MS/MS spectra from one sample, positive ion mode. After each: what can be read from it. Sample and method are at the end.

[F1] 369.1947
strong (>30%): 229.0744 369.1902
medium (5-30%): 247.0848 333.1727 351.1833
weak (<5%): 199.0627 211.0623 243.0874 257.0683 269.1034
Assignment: Reads as metal adduct ion. (p = 0.60). tR 3.5 min.

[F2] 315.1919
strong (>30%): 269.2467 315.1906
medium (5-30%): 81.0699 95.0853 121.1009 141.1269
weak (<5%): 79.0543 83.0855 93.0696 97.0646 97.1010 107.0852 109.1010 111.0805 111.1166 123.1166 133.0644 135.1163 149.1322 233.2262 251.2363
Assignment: Composition C18H28NaO3+; not identified further. This ion alone may not settle the call. tR 5.2 min.

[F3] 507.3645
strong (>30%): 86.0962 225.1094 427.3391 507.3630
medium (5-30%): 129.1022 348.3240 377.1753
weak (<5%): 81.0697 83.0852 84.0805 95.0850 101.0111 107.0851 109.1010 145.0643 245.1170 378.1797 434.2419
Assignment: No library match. No confident formula. Small ions: 129.1022 C6H13N2O+, 109.1010 C8H13+, 107.0851 C8H11+, 95.0850 C7H11+, 86.0962 C5H12N+, 84.0805 C5H10N+, 83.0852 C6H11+, 81.0697 C6H9+. Possible markers: 86.0962 (leucine or isoleucine immonium). tR 6.7 min.

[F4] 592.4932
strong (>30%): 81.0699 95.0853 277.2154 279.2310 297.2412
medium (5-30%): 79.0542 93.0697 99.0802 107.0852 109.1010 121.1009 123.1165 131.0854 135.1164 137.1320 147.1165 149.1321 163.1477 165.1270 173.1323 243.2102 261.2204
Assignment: Ion C36H66NO5+, likely [M+NH4]+ of C36H62O5; structure open. (p = 0.82). tR 7.5 min.
Fragment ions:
  79.0542 C6H7+
  81.0699 C6H9+
  93.0697 C7H9+
  95.0853 C7H11+
  99.0802 C6H11O+
  107.0852 C8H11+
  109.1010 C8H13+
  121.1009 C9H13+
  123.1165 C9H15+
  131.0854 C10H11+
  135.1164 C10H15+
  137.1320 C10H17+
  147.1165 C11H15+
  149.1321 C11H17+
  163.1477 C12H19+
  165.1270 C11H17O+
  173.1323 C13H17+
  243.2102 C18H27+
  261.2204 C18H29O+
  277.2154 C18H29O2+
  279.2310 C18H31O2+
  297.2412 C18H33O3+

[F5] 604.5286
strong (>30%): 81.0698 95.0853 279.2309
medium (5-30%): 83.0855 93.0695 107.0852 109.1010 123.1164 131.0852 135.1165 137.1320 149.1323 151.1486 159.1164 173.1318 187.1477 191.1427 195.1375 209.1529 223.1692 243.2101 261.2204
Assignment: Ion C38H70NO4+, likely [M+NH4]+ of C38H66O4; structure open. (p = 0.94). tR 8.1 min.
Fragment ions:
  81.0698 C6H9+
  83.0855 C6H11+
  93.0695 C7H9+
  95.0853 C7H11+
  107.0852 C8H11+
  109.1010 C8H13+
  123.1164 C9H15+
  131.0852 C10H11+
  135.1165 C10H15+
  137.1320 C10H17+
  149.1323 C11H17+
  151.1486 C11H19+
  159.1164 C12H15+
  173.1318 C13H17+
  187.1477 C14H19+
  191.1427 C13H19O+
  195.1375 C12H19O2+
  209.1529 C13H21O2+
  223.1692 C14H23O2+
  243.2101 C18H27+
  261.2204 C18H29O+
  279.2309 C18H31O2+

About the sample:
Sample origin: Homo sapiens
Instrument: Q Exactive
Preparation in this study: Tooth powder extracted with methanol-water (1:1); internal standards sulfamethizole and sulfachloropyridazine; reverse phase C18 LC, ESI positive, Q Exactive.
Clinical group: no disease reported
Material: tooth powder
Extract: methanol-water (1:1)
Method: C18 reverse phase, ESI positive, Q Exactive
Dataset: phase2 1000 teeth
